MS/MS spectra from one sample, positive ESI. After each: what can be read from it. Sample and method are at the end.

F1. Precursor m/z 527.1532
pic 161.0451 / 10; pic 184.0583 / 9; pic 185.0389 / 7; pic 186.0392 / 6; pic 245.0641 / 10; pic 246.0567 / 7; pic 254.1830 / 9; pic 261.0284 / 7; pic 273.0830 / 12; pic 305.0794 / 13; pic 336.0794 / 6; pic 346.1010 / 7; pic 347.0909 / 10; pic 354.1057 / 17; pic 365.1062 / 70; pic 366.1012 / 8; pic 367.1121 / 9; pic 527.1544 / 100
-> Likely formula C18H32O16 ([M+Na]+, ion C18H32NaO16+). Class: Organooxygen compounds. Estimated probability 0.75. Retention time: 83 s.
Fragment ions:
- 161.0451 C6H9O5+
- 273.0830 C8H17O10+
- 527.1544 C18H32NaO16+ precursor

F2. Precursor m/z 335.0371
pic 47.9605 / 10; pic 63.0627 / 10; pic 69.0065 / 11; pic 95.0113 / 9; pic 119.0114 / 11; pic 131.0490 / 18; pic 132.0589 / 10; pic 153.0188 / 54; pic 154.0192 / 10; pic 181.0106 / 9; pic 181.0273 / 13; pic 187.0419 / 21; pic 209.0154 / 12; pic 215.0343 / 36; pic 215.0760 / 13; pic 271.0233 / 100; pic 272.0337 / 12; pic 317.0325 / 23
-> Tentative composition C15H11O9+. Estimated probability 0.71. Retention time: 379 s.
Fragment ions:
- 95.0113 C5H3O2+
- 131.0490 C9H7O+
- 153.0188 C7H5O4+
- 215.0343 C12H7O4+

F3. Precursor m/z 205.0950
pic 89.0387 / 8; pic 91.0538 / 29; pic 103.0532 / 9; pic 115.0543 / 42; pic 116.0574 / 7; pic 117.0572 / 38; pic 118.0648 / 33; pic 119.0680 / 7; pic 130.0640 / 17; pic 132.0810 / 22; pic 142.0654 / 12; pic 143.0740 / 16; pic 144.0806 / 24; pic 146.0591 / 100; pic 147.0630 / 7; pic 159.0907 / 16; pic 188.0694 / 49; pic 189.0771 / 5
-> [M+H]+ of C11H12N2O2, probably Tryptophan, NC(Cc1c[nH]c2ccccc12)C(=O)O. Class: Indoles and derivatives. Estimated probability 0.83. Retention time: 218 s.
Fragment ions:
- 89.0387 C7H5+
- 91.0538 C7H7+
- 103.0532 C8H7+
- 115.0543 C9H7+ loss of C2H6N2O2
- 117.0572 C8H7N+•
- 118.0648 C8H8N+ (piece *c1c[nH]c2ccccc12)
- 130.0640 C9H8N+ indolylmethyl (quinolinium)
- 132.0810 C9H10N+ (piece *Cc1c[nH]c2ccccc12)
- 142.0654 C10H8N+ loss of CH5NO2
- 144.0806 C10H10N+ loss of CH3NO2
- 146.0591 C9H8NO+ loss of C2H5NO
- 159.0907 C10H11N2+ tryptophan immonium
- 188.0694 C11H10NO2+ loss of NH3
Possible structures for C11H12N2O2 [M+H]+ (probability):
- Tryptophan, NC(Cc1c[nH]c2ccccc12)C(=O)O, p=0.83
- none of these, p=0.17

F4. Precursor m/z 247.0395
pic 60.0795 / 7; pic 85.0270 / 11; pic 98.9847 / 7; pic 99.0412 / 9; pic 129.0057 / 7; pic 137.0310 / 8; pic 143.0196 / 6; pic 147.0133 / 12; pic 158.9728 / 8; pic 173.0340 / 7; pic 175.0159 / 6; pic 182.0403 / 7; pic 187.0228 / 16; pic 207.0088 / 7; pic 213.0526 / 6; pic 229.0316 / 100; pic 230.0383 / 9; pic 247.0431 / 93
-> Tentative composition C7H12NaO8+. A better scan would help confirm this. Estimated probability 0.70. Retention time: 82 s.
Fragment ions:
- 99.0412 C3H8NaO2+
- 187.0228 C7H7O6+ loss of H5NaO2
- 229.0316 C7H10NaO7+ loss of H2O
- 247.0431 C7H12NaO8+ precursor

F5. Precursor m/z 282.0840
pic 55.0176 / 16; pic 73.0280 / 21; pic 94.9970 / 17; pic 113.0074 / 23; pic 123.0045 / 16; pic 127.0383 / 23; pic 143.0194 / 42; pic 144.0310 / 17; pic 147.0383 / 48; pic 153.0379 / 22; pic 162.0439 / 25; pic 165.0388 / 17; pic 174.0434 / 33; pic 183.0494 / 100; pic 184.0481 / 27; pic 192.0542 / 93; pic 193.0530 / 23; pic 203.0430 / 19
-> Low-mass fragments fit 73.0280 C3H5O2+, 55.0176 C3H3O+. No formula scored well. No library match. Retention time: 87 s.

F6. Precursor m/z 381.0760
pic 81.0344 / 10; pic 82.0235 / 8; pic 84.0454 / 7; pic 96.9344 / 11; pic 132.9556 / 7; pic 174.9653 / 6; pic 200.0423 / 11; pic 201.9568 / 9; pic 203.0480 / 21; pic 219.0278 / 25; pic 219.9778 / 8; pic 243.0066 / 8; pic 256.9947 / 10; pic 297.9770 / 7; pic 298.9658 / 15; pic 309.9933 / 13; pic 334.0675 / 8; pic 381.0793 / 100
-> Tentative composition C15H18NaO10+. A better scan would help confirm this. Retention time: 90 s.

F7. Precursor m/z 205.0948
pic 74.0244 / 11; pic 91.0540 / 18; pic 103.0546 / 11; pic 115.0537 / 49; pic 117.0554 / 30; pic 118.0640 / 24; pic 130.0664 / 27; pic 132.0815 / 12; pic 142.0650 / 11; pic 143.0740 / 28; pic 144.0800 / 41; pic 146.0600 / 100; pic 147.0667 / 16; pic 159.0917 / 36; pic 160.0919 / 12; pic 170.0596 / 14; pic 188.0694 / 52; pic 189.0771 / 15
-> [M+H]+ of C11H12N2O2, probably Tryptophan, NC(Cc1c[nH]c2ccccc12)C(=O)O. Class: Indoles and derivatives. Estimated probability 0.81. Retention time: 216 s.
Fragment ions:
- 74.0244 C2H4NO2+
- 91.0540 C7H7+
- 103.0546 C8H7+
- 115.0537 C9H7+ loss of C2H6N2O2
- 118.0640 C8H8N+ (piece *c1c[nH]c2ccccc12)
- 132.0815 C9H10N+ (piece *Cc1c[nH]c2ccccc12)
- 142.0650 C10H8N+ loss of CH5NO2
- 144.0800 C10H10N+ loss of CH3NO2
- 146.0600 C9H8NO+ loss of C2H5NO
- 147.0667 C9H9NO+•
- 159.0917 C10H11N2+ tryptophan immonium
- 170.0596 C11H8NO+ loss of H2O + NH3
- 188.0694 C11H10NO2+ loss of NH3
- 189.0771 C11H11NO2+•
Possible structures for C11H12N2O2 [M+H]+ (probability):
- Tryptophan, NC(Cc1c[nH]c2ccccc12)C(=O)O, p=0.81
- none of these, p=0.19

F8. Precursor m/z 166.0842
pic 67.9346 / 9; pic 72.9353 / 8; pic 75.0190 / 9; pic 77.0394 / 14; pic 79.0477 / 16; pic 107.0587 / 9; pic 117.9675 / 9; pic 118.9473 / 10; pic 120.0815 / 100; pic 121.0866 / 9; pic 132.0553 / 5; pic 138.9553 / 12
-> No formula scored well. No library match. Retention time: 162 s.

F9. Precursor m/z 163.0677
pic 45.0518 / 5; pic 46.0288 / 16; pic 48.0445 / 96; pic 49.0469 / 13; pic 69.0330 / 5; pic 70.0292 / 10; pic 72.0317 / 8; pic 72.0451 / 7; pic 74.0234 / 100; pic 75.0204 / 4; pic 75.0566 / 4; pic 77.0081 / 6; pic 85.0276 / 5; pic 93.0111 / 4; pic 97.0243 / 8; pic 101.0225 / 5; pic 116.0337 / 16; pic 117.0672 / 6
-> No formula scored well. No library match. Retention time: 93 s.

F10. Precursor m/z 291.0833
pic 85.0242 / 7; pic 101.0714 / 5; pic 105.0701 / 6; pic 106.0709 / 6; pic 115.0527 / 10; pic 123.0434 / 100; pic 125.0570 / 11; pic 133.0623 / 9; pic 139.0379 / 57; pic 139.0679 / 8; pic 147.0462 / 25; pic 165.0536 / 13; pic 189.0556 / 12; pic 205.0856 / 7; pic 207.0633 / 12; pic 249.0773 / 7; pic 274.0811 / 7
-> [M+H]+ of C15H14O6, probably epicatechin, Oc1cc(O)c2c(c1)OC(c1ccc(O)c(O)c1)C(O)C2. Class: Flavonoids. Estimated probability 0.80. Retention time: 324 s.
Fragment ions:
- 105.0701 C8H9+
- 115.0527 C9H7+
- 123.0434 C7H7O2+
- 139.0379 C7H7O3+
- 165.0536 C9H9O3+
- 189.0556 C11H9O3+
- 205.0856 C12H13O3+ loss of C3H2O3
- 207.0633 C11H11O4+ loss of C4H4O2
Possible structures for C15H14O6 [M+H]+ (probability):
- epicatechin, Oc1cc(O)c2c(c1)OC(c1ccc(O)c(O)c1)C(O)C2, p=0.80
- none of these, p=0.20

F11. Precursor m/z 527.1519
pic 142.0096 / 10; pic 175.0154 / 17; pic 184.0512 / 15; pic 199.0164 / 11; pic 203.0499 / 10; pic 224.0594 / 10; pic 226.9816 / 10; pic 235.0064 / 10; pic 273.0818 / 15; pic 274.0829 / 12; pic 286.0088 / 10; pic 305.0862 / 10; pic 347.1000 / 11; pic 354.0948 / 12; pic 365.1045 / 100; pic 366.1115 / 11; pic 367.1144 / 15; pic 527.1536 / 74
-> Tentative composition C18H32NaO16+. A better scan would help confirm this. Estimated probability 0.87. Retention time: 84 s.
Fragment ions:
- 184.0512 C12H8O2+•
- 273.0818 C8H17O10+
- 274.0829 C15H14O5+•
- 305.0862 C12H17O9+
- 354.0948 C16H18O9+•
- 365.1045 C12H22NaO11+
- 527.1536 C18H32NaO16+ precursor

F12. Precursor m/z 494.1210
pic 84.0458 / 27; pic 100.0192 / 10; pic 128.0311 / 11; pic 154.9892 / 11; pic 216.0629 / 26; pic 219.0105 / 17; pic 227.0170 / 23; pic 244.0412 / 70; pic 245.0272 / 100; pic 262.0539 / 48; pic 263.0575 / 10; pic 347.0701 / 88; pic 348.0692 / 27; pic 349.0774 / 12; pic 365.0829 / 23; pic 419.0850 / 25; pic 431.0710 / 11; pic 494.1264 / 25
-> Likely formula C21H23N3O9S ([M+H]+, ion C21H24N3O9S+). Class: Carboxylic acids and derivatives. Estimated probability 0.77. Retention time: 381 s.
Fragment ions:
- 219.0105 C11H7O3S+
- 347.0701 C16H15N2O5S+
- 494.1264 C21H24N3O9S+ precursor
Possible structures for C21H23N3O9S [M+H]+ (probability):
- CC1=C(SCC(NC(=O)CCC(N)C(=O)O)C(=O)NCC(=O)O)C(=O)c2c(O)cccc2C1=O, p=0.50
- none of these, p=0.50

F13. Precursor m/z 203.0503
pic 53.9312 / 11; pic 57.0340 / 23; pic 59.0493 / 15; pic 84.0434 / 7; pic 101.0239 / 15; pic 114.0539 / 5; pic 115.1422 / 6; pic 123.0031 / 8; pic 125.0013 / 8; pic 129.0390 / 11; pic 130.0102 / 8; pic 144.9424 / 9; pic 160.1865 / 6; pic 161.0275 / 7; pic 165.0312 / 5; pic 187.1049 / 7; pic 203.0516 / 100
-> Tentative composition C6H12NaO6+. A better scan would help confirm this. Retention time: 86 s.

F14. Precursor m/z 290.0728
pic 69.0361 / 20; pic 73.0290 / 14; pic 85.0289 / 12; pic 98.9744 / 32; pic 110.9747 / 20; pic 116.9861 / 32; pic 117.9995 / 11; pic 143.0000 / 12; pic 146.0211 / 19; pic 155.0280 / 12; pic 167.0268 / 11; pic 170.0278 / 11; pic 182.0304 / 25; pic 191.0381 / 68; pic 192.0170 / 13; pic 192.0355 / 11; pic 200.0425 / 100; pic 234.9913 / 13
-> Low-mass fragments fit 85.0289 C4H5O2+, 73.0290 C3H5O2+. No formula scored well. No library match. Retention time: 89 s.

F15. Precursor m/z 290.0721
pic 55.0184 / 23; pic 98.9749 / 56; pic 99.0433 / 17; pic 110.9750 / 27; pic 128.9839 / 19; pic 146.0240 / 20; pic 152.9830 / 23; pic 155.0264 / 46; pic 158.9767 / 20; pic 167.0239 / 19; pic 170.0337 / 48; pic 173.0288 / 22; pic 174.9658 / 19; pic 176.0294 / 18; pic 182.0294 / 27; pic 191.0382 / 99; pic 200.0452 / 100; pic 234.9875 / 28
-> Low-mass fragments fit 55.0184 C3H3O+. No formula scored well. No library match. Retention time: 88 s.

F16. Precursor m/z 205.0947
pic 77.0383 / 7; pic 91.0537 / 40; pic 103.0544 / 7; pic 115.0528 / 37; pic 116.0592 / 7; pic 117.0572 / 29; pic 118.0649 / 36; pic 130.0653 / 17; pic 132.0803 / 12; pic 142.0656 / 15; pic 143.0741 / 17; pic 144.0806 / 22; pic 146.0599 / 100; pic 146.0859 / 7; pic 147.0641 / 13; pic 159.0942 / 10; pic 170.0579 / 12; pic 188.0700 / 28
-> [M+H]+ of C11H12N2O2, probably Tryptophan, NC(Cc1c[nH]c2ccccc12)C(=O)O. Class: Indoles and derivatives. Estimated probability 0.82. Retention time: 216 s.
Fragment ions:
- 77.0383 C6H5+ phenyl
- 91.0537 C7H7+
- 103.0544 C8H7+
- 115.0528 C9H7+ loss of C2H6N2O2
- 117.0572 C8H7N+•
- 118.0649 C8H8N+ (piece *c1c[nH]c2ccccc12)
- 130.0653 C9H8N+ indolylmethyl (quinolinium)
- 132.0803 C9H10N+ (piece *Cc1c[nH]c2ccccc12)
- 142.0656 C10H8N+ loss of CH5NO2
- 144.0806 C10H10N+ loss of CH3NO2
- 146.0599 C9H8NO+ loss of C2H5NO
- 188.0700 C11H10NO2+ loss of NH3
Possible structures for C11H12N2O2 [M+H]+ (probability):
- Tryptophan, NC(Cc1c[nH]c2ccccc12)C(=O)O, p=0.82
- none of these, p=0.18

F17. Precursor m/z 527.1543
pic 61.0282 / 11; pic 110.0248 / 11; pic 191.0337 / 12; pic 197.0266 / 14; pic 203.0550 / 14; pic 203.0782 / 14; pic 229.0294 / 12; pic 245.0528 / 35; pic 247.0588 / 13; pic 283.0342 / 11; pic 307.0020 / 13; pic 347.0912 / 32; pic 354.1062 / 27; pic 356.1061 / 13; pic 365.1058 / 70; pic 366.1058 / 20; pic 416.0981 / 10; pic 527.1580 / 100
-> The ion is C18H32NaO16+. Retention time: 81 s.

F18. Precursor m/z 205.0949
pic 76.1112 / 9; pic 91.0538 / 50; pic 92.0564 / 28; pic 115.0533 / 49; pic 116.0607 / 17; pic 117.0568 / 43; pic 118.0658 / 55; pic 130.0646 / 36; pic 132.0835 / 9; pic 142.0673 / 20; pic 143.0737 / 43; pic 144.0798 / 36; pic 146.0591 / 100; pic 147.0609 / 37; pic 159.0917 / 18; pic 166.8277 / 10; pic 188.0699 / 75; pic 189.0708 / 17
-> [M+H]+ of C11H12N2O2, probably Tryptophan, NC(Cc1c[nH]c2ccccc12)C(=O)O. Class: Indoles and derivatives. Estimated probability 0.80. Retention time: 216 s.
Fragment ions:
- 91.0538 C7H7+
- 115.0533 C9H7+ loss of C2H6N2O2
- 116.0607 C9H8+•
- 117.0568 C8H7N+•
- 118.0658 C8H8N+ (piece *c1c[nH]c2ccccc12)
- 130.0646 C9H8N+ indolylmethyl (quinolinium)
- 143.0737 C10H9N+•
- 144.0798 C10H10N+ loss of CH3NO2
- 146.0591 C9H8NO+ loss of C2H5NO
- 159.0917 C10H11N2+ tryptophan immonium
- 188.0699 C11H10NO2+ loss of NH3
Possible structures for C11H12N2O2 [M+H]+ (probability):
- Tryptophan, NC(Cc1c[nH]c2ccccc12)C(=O)O, p=0.80
- none of these, p=0.20

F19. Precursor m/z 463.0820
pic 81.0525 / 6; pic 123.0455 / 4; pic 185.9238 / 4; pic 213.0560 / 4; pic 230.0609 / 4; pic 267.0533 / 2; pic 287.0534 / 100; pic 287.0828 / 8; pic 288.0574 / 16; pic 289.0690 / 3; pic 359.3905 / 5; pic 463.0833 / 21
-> Tentatively Scutellarein-7-glucuronide, O=C(O)C1OC(Oc2cc3oc(-c4ccc(O)cc4)cc(=O)c3c(O)c2O)C(O)C(O)C1O or a related isomer (C21H18O12, [M+H]+). Class: Flavonoids. A better scan would help confirm this. Estimated probability 0.53. Retention time: 265 s.
Fragment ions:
- 287.0534 C15H11O6+
- 463.0833 C21H19O12+ precursor
Possible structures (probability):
- Scutellarein-7-glucuronide, O=C(O)C1OC(Oc2cc3oc(-c4ccc(O)cc4)cc(=O)c3c(O)c2O)C(O)C(O)C1O as [M+H]+, p=0.23
- O=C(O)C1OC(Oc2cc3c(O)cc(O)cc3[o+]c2-c2ccc(O)c(O)c2)C(O)C(O)C1O as [M]+, p=0.11
- O=C(O)C1OC(Oc2cc(O)c3cc(O)c(-c4ccc(O)c(O)c4)[o+]c3c2)C(O)C(O)C1O as [M]+, p=0.07
- O=C(O)C1OC(Oc2cc(-c3[o+]c4cc(O)cc(O)c4cc3O)ccc2O)C(O)C(O)C1O as [M]+, p=0.04
- Luteolin 3'-o-glucuronide, O=C(O)C1OC(Oc2cc(-c3cc(=O)c4c(O)cc(O)cc4o3)ccc2O)C(O)C(O)C1O as [M+H]+, p=0.03
- none of these, p=0.52

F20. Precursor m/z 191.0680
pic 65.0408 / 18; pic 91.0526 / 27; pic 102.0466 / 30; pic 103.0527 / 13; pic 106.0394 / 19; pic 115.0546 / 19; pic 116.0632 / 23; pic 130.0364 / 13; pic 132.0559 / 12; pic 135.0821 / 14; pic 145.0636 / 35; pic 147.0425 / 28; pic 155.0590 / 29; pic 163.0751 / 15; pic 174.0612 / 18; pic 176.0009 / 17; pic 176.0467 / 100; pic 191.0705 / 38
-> The ion is C11H11O3+. A better scan would help confirm this. Retention time: 369 s.

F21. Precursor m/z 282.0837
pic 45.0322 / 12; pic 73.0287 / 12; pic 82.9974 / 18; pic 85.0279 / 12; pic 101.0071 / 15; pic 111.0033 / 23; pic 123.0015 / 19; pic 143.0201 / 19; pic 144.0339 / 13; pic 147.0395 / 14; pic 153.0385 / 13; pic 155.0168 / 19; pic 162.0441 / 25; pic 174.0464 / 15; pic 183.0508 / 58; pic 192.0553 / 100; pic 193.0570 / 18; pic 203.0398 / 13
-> Low-mass fragments fit 85.0279 C4H5O2+, 73.0287 C3H5O2+, 45.0322 C2H5O+. No formula scored well. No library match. Retention time: 87 s.

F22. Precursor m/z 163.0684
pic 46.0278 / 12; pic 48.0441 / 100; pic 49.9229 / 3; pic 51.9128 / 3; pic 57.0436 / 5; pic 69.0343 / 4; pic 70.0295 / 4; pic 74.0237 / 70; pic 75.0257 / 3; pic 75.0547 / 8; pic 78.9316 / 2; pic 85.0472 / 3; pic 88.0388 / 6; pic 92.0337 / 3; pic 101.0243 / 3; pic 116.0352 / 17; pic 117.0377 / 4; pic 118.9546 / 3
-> Low-mass fragments fit 57.0436 C2H5N2+. No formula scored well. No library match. Retention time: 93 s.

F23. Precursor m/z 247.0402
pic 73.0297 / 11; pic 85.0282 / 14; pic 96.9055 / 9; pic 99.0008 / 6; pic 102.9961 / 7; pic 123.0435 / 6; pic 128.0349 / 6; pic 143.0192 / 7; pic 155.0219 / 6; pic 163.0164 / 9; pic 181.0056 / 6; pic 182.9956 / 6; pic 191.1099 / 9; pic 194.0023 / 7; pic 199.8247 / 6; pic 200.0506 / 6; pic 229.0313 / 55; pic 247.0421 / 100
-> Tentative composition C7H12NaO8+. A better scan would help confirm this. Retention time: 81 s.

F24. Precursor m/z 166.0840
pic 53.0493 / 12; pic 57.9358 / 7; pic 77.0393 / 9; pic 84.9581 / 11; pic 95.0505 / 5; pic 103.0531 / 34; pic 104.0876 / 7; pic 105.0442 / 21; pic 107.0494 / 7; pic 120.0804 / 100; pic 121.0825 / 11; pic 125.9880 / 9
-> Low-mass fragments fit 120.0804 C8H10N+, 105.0442 C6H5N2+. No formula scored well. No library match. Retention time: 165 s.

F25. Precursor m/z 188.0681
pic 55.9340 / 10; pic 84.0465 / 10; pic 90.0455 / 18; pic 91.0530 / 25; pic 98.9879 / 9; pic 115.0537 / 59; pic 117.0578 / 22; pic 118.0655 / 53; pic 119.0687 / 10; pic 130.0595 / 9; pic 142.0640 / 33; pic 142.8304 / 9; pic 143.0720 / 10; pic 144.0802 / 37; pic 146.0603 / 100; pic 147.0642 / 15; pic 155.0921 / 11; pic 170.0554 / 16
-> Tentative composition C9H11NNaO2+. Estimated probability 0.54. Retention time: 217 s.
Fragment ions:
- 90.0455 C7H6+•
- 91.0530 C7H7+ loss of C2H4NNaO2
- 115.0537 C9H7+ loss of H4NNaO2
- 117.0578 C8H7N+•
- 118.0655 C8H8N+ loss of CH3NaO2
- 146.0603 C9H8NO+ loss of H3NaO

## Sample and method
Organism: Nepenthes x ventrata
MS platform: Bruker Daltonics maXis series
Run details: method: diluted 1:10 injection, positive mode; extract: polar (methanol buffer); time: 72 h; treatment: untreated (no prey); material: pitcher tissue
Study: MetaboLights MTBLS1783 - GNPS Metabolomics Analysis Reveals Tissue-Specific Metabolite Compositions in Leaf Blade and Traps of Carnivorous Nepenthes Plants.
